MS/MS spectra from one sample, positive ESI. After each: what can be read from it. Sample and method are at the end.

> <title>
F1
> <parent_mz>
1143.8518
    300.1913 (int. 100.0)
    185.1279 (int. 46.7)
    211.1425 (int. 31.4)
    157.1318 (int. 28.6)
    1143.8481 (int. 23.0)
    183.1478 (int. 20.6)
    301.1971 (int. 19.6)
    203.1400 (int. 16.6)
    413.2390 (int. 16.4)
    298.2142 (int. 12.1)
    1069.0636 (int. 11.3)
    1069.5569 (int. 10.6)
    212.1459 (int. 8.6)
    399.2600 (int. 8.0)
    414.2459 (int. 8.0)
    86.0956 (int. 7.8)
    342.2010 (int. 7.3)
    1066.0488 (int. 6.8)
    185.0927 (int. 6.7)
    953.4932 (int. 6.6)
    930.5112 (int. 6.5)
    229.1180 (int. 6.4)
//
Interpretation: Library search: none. Formula: undetermined. Fragments with one fitting formula: 86.0956 C5H12N+. RT 4.5 min.

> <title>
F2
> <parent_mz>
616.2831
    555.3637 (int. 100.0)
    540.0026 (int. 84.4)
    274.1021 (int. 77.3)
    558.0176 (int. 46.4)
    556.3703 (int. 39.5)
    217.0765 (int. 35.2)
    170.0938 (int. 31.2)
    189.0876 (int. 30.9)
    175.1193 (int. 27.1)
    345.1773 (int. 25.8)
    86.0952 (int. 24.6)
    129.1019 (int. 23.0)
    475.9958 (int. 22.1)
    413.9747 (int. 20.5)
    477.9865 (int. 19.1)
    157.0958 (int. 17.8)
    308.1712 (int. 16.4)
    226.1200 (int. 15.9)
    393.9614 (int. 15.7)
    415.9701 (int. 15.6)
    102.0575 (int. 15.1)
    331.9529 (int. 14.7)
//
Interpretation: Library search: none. Formula: undetermined. Fragments with one fitting formula: 129.1019 C6H13N2O+, 86.0952 C5H12N+. Possible markers: 86.0952 (leucine or isoleucine immonium). RT 4.1 min.

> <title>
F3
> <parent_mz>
962.4989
    548.2712 (int. 100.0)
    792.3938 (int. 96.3)
    962.4985 (int. 88.6) "C48H68N9O12+ precursor"
    326.1723 (int. 82.6)
    793.3946 (int. 50.1) "C42H57N4O11+"
    549.2736 (int. 44.1)
    740.3954 (int. 34.2)
    471.2219 (int. 27.8)
    570.2948 (int. 26.8)
    227.1039 (int. 26.3)
    229.1553 (int. 26.2) "C14H19N3+•"
    245.1281 (int. 22.4) "C14H17N2O2+"
    217.1328 (int. 19.6) "C13H17N2O+"
    473.2426 (int. 17.7)
    327.1746 (int. 17.6)
    268.1661 (int. 17.0)
    887.4697 (int. 13.6)
    717.3677 (int. 13.4)
    298.1741 (int. 13.0)
    794.4038 (int. 12.7)
    70.0652 (int. 11.6) "C4H8N+"
    741.4061 (int. 11.2)
//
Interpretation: Ion C48H68N9O12+, likely [M+H]+ of C48H67N9O12; structure open. (p = 0.84). RT 4.5 min.
Chance of each structure for C48H67N9O12 [M+H]+: CC(NC(=O)C(N)C(C)C)C(=O)N1CCCC1C(=O)NC(Cc1ccccc1)C(=O)N1CCCC1C(=O)NC(CCC(=O)O)C(=O)NC(C(=O)NC(Cc1ccccc1)C(=O)NCC(=O)O)C(C)C (in silico) (0.14) | other (0.86)

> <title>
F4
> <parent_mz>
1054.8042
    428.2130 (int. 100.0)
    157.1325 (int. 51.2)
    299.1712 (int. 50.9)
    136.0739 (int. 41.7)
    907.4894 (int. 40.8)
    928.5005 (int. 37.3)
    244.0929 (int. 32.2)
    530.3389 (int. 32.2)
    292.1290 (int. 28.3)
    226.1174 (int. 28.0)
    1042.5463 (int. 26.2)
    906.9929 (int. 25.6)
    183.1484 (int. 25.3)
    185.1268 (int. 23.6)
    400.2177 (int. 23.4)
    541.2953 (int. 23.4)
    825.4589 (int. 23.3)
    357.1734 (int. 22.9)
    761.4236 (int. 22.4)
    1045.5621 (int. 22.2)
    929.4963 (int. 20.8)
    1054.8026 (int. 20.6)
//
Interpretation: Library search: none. Formula: undetermined. RT 5.0 min.

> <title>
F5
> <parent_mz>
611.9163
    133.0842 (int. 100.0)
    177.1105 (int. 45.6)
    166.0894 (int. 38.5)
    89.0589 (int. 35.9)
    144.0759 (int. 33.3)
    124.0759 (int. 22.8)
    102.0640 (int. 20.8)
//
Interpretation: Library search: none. Formula: undetermined. Fragments with one fitting formula: 124.0759 C7H10NO+, 89.0589 C4H9O2+. Possible markers: 89.0589 (polyethylene glycol unit). RT 8.3 min.

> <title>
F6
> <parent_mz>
431.2086
    119.0844 (int. 100.0) "C9H11+"
    135.0791 (int. 83.8) "C9H11O+"
    107.0849 (int. 36.3) "C8H11+"
    133.0640 (int. 29.9) "C9H9O+"
    134.0651 (int. 7.6)
    120.0876 (int. 5.8)
    136.0829 (int. 5.3)
    129.0531 (int. 4.8) "C6H9O3+"
    117.0692 (int. 4.3) "C9H9+"
    91.0529 (int. 3.5)
    105.0710 (int. 3.4)
    415.2078 (int. 3.4)
    281.1388 (int. 2.6)
    147.0672 (int. 2.5)
    111.0447 (int. 2.3)
//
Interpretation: Tentative composition C24H31O7+. (p = 0.63). RT 6.2 min.

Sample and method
Source given for the study: food metagenome
Instrument: maXis
This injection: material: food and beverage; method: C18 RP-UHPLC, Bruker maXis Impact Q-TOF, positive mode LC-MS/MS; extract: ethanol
Project: Global Foodomics dataset 3500
Keywords: food
